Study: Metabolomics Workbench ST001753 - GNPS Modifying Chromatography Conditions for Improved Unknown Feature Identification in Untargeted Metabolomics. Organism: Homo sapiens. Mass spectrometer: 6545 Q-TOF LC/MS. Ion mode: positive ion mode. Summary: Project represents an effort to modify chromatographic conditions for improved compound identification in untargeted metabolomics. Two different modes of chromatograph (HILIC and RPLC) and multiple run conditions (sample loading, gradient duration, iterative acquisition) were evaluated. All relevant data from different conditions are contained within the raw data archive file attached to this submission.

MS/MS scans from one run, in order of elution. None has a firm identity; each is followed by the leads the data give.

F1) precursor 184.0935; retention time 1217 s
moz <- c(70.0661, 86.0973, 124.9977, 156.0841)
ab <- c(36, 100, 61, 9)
ion <- c("C4H8N+", "C5H12N+", NA, NA)
Annotation?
Likely formula C7H15NO3 ([M+Na]+, ion C7H15NNaO3+). Likely class: Organonitrogen compounds. This ion alone may not settle the call.

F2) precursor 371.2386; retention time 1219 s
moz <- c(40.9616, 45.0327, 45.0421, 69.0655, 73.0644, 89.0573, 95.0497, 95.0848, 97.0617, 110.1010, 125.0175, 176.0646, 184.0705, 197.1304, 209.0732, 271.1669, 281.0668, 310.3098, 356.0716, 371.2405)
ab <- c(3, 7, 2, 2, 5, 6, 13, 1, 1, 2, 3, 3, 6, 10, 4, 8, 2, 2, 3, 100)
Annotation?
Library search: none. No formula scored well. By mass alone: 95.0497 C6H7O+, 45.0327 C2H5O+.

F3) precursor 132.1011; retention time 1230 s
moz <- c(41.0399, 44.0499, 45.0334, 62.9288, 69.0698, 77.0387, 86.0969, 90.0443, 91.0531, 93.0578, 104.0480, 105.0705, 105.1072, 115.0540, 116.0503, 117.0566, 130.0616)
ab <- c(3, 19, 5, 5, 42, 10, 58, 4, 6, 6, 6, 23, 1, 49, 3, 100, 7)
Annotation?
Likely Leucine, CC(C)CC(N)C(=O)O or a close isomer (C6H13NO2, [M+H]+).

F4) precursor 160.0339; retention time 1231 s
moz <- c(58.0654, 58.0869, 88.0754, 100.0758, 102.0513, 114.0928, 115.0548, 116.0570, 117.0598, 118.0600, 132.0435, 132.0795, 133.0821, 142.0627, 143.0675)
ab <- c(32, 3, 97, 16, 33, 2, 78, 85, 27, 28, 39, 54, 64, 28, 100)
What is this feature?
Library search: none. No formula scored well. By mass alone: 115.0548 C9H7+.

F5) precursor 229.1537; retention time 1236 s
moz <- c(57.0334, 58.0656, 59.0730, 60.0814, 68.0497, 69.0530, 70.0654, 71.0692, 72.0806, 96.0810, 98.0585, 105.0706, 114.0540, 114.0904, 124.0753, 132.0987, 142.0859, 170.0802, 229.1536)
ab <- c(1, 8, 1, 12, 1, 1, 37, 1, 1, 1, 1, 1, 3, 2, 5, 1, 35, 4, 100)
ion <- c(NA, "C3H8N+", NA, "C3H10N+", NA, NA, "C4H8N+", NA, NA, NA, NA, NA, "C5H8NO2+", "C6H12NO+", "C7H10NO+", NA, "C7H12NO2+", "C8H12NO3+", "C11H21N2O3+ precursor")
Identity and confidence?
Tentatively Tmap, CC(C(=O)N1CCCC1C(=O)[O-])[N+](C)(C)C (C11H21N2O3, [M]+). Likely class: Carboxylic acids and derivatives.
Structure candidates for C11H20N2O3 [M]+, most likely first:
Tmap, CC(C(=O)N1CCCC1C(=O)[O-])[N+](C)(C)C (70%)
not listed (30%)

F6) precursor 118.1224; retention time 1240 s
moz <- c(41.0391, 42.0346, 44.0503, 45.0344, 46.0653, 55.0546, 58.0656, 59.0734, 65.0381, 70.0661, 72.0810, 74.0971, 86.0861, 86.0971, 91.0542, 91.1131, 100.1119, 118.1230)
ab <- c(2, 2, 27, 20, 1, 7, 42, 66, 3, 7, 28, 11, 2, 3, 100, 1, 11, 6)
ion <- c(NA, NA, "C2H6N+", "C2H5O+", NA, "C4H7+", "C3H8N+", NA, NA, "C4H8N+", "C4H10N+", "C4H12N+", NA, NA, NA, NA, "C6H14N+", "C6H16NO+ precursor")
Which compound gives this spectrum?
Likely N,N-Diethylethanolamine, CCN(CC)CCO (C6H15NO, [M+H]+). Likely class: Organonitrogen compounds.
Structure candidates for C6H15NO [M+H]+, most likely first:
N,N-Diethylethanolamine, CCN(CC)CCO (76%)
not listed (24%)

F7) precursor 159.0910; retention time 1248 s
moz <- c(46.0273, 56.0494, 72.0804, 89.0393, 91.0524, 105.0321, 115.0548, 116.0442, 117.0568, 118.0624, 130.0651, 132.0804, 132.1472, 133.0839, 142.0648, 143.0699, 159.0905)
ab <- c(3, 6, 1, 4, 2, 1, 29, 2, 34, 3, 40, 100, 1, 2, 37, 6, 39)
ion <- c(NA, "C3H6N+", NA, "C7H5+", NA, NA, "C9H7+", NA, NA, NA, "C9H8N+", "C9H10N+", NA, NA, "C10H8N+", NA, "C10H11N2+ precursor")
What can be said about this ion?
Likely formula C10H10N2 ([M+H]+, ion C10H11N2+).
Structure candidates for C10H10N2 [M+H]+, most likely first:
1,2,3,4-tetrahydropyrrolo[2,3-b]indole, c1ccc2c3c([nH]c2c1)NCC3 (15%)
not listed (85%)

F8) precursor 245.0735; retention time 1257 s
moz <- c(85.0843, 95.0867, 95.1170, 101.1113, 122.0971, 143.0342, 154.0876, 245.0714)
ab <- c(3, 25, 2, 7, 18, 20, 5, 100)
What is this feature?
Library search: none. No formula scored well.

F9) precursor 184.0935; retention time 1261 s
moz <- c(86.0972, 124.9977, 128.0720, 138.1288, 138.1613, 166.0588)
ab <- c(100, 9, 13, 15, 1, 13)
ion <- c("C5H12N+", NA, NA, NA, NA, NA)
Annotation?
Ion formula probably C7H15NNaO3+. A better scan would help confirm this.
Structure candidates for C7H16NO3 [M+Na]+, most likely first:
Carnitine, C[N+](C)(C)CC(O)CC(=O)O (30%)
not listed (70%)

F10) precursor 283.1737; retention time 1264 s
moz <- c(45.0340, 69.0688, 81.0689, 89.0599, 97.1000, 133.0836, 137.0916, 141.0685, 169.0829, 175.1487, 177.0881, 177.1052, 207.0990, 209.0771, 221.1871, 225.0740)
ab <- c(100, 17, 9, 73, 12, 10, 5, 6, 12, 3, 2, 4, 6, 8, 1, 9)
ion <- c("C2H5O+", "C5H9+", "C6H9+", "C4H9O2+", "C7H13+", NA, NA, "C11H9+", NA, NA, NA, NA, NA, NA, NA, NA)
What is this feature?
Tentatively Hexaethylene glycol, OCCOCCOCCOCCOCCOCCO (C12H26O7, [M+H]+). Likely class: Organooxygen compounds.
Structure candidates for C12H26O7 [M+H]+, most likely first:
Hexaethylene glycol, OCCOCCOCCOCCOCCOCCO (66%)
not listed (34%)

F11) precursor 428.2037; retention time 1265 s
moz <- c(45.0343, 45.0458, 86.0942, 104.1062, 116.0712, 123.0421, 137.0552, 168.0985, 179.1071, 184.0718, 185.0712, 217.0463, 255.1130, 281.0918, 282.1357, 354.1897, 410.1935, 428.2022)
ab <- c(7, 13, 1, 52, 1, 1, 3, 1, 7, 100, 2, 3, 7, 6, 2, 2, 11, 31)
ion <- c("C2H5O+", NA, NA, "C5H14NO+", NA, NA, NA, NA, "C11H15O2+", "C5H15NO4P+", NA, NA, NA, "C14H18O4P+", NA, NA, "C17H33NO8P+", "C17H35NO9P+ precursor")
Which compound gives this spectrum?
Probably LPC 9:1;O2, C17H34NO9P, as [M+H]+.

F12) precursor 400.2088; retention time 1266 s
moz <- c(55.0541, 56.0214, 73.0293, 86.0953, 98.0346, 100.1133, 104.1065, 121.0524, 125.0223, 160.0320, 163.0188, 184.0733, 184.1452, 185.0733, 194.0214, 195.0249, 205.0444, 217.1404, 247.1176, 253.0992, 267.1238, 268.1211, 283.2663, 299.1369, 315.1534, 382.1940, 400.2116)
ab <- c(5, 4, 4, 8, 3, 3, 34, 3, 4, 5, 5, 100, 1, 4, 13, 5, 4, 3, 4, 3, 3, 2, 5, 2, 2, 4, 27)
ion <- c("C4H7+", NA, NA, "C5H12N+", NA, NA, "C5H14NO+", NA, NA, NA, NA, "C5H15NO4P+", NA, NA, "C5H9NO5P+", NA, NA, NA, NA, NA, NA, NA, NA, NA, NA, NA, "C16H35NO8P+ precursor")
Best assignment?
Tentatively the lipid LPC 8:0;O (C16H34NO8P, [M+H]+).

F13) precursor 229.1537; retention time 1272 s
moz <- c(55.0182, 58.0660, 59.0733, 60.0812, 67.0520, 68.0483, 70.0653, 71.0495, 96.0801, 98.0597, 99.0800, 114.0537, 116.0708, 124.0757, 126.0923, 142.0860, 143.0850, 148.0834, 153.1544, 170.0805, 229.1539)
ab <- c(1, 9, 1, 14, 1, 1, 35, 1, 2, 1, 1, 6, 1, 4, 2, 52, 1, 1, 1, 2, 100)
ion <- c(NA, "C3H8N+", NA, "C3H10N+ protonated trimethylamine", NA, NA, "C4H8N+ pyrrolinium (proline/pyrrolidine immonium)", NA, "C6H10N+", NA, NA, "C5H8NO2+", NA, "C7H10NO+", NA, "C7H12NO2+", NA, NA, NA, "C8H12NO3+", "C11H21N2O3+ precursor")
Identity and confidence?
Likely Tmap, CC(C(=O)N1CCCC1C(=O)[O-])[N+](C)(C)C (C11H21N2O3, [M]+). Likely class: Carboxylic acids and derivatives.
Structure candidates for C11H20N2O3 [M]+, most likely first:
Tmap, CC(C(=O)N1CCCC1C(=O)[O-])[N+](C)(C)C (70%)
not listed (30%)

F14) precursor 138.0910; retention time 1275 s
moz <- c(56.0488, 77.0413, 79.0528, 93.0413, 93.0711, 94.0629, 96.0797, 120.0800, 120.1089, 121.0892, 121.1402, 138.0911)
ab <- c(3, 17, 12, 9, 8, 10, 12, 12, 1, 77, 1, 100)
ion <- c(NA, NA, NA, NA, "C7H9+", NA, "C6H10N+", "C8H10N+", NA, NA, NA, "C8H12NO+ precursor")
What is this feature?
Likely formula C8H11NO ([M+H]+, ion C8H12NO+).
Structure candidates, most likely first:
2,4,6-Trimethylpyridine 1-oxide, Cc1cc(C)[n+]([O-])c(C)c1 as [M+H]+ (25%)
1-hydroxy-2,4,5-trimethylpyridin-1-ium, Cc1cc(C)[n+](O)cc1C as [M]+ (13%)
1-hydroxy-2,3,6-trimethylpyridin-1-ium, Cc1ccc(C)[n+](O)c1C as [M]+ (9%)
1-hydroxy-2,3,4-trimethylpyridin-1-ium, Cc1cc[n+](O)c(C)c1C as [M]+ (7%)
2,3,5-trimethyl-1-oxidopyridin-1-ium, Cc1cc(C)c(C)[n+]([O-])c1 as [M+H]+ (4%)
not listed (42%)

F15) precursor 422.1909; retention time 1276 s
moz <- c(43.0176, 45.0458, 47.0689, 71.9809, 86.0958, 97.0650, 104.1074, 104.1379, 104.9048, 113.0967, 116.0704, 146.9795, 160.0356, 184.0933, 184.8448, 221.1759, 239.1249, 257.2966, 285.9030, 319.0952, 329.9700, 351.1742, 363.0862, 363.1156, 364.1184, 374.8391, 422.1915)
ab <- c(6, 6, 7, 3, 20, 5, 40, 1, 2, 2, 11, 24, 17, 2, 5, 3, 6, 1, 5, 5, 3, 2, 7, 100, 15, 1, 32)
ion <- c("C2H3O+", NA, NA, NA, "C5H12N+", "C6H9O+", "C5H14NO+", NA, NA, NA, "C5H10NO2+", NA, NA, NA, NA, NA, "C11H20NaO4+", NA, NA, NA, NA, NA, NA, "C13H25NaO8P+", NA, NA, "C16H34NNaO8P+ precursor")
Best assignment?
Tentatively the lipid LPC 8:0;O (C16H34NO8P, [M+Na]+).

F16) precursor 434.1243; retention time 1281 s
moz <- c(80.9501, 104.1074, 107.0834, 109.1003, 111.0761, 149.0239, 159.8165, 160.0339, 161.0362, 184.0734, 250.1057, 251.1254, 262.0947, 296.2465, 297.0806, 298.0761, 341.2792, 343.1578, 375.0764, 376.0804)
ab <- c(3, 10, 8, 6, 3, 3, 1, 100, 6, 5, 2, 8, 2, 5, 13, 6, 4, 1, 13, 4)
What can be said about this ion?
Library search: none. Formula candidates: C19H25NNaO7S+, score 0.14. By mass alone: 104.1074 C5H14NO+.

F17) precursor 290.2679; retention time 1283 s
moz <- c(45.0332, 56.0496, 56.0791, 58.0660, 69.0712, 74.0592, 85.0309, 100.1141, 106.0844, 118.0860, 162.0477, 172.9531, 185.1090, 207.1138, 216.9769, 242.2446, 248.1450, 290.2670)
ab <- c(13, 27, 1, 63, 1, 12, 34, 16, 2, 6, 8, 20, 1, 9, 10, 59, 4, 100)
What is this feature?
Likely formula C16H35NO3 ([M+H]+, ion C16H36NO3+).

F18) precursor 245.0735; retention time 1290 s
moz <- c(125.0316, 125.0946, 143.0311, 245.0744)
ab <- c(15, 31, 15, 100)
ion <- c("C3H6N2NaO2+", "C6H14NaO+", "C4H8NaO4+", "C7H14N2NaO6+ precursor")
Identity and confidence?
Ion formula probably C7H14N2NaO6+. A better scan would help confirm this.
Structure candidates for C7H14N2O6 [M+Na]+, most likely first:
Antibiotic SF 1933, NC(=O)NC(C=O)C(O)C(O)C(O)CO (26%)
not listed (74%)

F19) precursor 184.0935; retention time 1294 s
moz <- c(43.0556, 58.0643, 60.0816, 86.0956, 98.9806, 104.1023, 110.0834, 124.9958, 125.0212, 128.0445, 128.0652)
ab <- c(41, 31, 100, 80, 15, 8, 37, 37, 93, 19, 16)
ion <- c(NA, "C3H8N+", "C3H10N+", "C5H12N+", NA, NA, NA, NA, "C4H6NaO3+", NA, NA)
What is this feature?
Likely formula C7H15NO3 ([M+Na]+, ion C7H15NNaO3+). Likely class: Organonitrogen compounds. This ion alone may not settle the call.
